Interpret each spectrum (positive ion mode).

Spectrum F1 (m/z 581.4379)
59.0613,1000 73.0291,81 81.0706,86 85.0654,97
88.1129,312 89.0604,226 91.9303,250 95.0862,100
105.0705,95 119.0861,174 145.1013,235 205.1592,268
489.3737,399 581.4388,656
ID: Ion formula probably C41H57O2+. A better scan would help confirm this. Retention time: 5.9 min.

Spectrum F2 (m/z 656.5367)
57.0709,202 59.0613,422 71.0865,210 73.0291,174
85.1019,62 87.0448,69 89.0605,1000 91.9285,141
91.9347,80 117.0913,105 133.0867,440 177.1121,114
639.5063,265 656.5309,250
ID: Small ions: 89.0605 C4H9O2+, 87.0448 C4H7O2+, 85.1019 C6H13+, 73.0291 C3H5O2+, 71.0865 C5H11+, 59.0613 C2H7N2+, 57.0709 C4H9+. Possible markers: 89.0605 (polyethylene glycol unit). Formula: undetermined. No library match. Retention time: 5.9 min.

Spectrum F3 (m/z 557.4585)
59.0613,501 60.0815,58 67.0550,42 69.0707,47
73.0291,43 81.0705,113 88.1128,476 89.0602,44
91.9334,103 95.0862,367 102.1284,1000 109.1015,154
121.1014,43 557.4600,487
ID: Small ions: 102.1284 C6H16N+, 95.0862 C7H11+, 88.1128 C5H14N+, 81.0705 C6H9+, 60.0815 C3H10N+, 59.0613 C2H7N2+. Formula: undetermined. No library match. Retention time: 5.9 min.

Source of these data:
Organism: Homo sapiens
Mass spectrometer: Q-Exactive
Preparation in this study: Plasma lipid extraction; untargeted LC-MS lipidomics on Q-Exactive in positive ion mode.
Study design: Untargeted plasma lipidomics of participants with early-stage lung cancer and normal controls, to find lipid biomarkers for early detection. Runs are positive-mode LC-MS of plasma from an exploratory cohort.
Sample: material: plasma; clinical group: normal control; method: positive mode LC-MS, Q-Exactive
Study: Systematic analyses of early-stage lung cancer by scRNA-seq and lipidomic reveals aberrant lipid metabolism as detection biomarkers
Tags: lung cancer, early detection, lipidomics, plasma
